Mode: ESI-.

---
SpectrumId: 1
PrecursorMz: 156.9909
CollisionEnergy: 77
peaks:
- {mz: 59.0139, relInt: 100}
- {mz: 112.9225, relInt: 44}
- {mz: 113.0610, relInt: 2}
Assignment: Neutral losses: H3PO4 to 59.0139. Fragments with one fitting formula: 59.0139 C2H3O2-. The spectrum may be mixed. tR 257 s.

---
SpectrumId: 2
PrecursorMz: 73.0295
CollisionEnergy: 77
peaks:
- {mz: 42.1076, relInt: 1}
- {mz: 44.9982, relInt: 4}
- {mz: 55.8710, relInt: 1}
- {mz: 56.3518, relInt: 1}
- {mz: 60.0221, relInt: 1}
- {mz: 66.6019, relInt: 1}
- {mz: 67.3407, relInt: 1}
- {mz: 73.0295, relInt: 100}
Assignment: Composition C3H5O2-; not identified further. A better scan would help confirm this. tR 258 s.

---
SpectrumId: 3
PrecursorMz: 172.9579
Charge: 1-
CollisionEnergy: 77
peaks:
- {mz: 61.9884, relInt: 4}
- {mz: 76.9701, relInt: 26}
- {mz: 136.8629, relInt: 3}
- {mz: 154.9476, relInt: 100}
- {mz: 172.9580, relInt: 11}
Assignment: Likely inorganic or metal-containing ion. tR 258 s.

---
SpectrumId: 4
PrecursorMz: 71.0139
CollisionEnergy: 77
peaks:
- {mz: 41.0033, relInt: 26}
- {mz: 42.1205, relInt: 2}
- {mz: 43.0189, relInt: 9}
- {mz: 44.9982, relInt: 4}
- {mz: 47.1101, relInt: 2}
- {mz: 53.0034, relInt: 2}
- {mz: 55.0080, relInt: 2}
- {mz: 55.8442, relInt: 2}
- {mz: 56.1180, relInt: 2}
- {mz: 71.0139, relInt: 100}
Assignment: Composition C3H3O2-; not identified further. May be an in-source fragment. tR 260 s.
Peak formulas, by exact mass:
71.0139 C3H3O2- precursor
53.0034 C3HO-
44.9982 CHO2-
43.0189 C2H3O-
41.0033 C2HO-

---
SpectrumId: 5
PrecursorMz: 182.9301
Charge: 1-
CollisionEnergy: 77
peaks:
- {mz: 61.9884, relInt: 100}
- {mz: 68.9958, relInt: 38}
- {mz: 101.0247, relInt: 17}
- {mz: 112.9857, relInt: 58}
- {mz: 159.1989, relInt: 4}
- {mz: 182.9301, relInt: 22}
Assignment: Likely inorganic or metal-containing ion. A better scan would help confirm this. The spectrum may be mixed. tR 260 s.

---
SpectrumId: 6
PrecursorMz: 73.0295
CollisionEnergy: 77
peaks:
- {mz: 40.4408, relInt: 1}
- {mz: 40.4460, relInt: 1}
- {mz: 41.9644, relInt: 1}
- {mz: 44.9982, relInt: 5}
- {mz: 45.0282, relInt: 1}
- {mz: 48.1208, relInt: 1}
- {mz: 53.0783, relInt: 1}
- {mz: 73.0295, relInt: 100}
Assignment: Composition C3H5O2-; not identified further. tR 263 s.

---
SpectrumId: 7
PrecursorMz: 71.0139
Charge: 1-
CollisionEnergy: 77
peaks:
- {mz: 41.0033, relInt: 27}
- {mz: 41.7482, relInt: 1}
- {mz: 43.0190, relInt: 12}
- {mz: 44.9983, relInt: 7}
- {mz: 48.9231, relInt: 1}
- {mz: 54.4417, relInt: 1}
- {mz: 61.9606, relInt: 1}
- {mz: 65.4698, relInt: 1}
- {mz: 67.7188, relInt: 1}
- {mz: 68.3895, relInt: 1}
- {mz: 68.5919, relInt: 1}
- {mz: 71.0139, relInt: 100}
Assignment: Composition C3H3O2-; not identified further. May be an in-source fragment. tR 265 s.
Peak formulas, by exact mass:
71.0139 C3H3O2- precursor
44.9983 CHO2-
43.0190 C2H3O-
41.0033 C2HO-

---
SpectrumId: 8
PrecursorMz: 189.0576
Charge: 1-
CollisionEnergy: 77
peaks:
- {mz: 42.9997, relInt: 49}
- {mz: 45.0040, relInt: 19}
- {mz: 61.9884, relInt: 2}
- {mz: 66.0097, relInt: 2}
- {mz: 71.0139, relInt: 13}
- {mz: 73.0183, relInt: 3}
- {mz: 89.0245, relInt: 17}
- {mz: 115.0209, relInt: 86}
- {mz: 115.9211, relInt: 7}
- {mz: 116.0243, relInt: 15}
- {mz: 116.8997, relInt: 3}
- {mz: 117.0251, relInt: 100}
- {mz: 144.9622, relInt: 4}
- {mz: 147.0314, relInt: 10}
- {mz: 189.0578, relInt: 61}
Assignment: Neutral losses: C6H10O4 to 42.9997. Fragments with one fitting formula: 89.0245 C3H5O3-, 71.0139 C3H3O2-. Often a marker: 89.0245 (lactate); isomers are possible. The spectrum may be mixed. tR 266 s.

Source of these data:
Organism: Mus musculus
MS platform: Thermo orbitrap exploris 240
This injection: treatment: unlabeled BCAA; material: differentiated brown adipocytes; genotype: control (empty vector); chromatography: HILIC; ACQUITY UPLC BEH Amide (100 × 2.1mm, 1.7um)
Study: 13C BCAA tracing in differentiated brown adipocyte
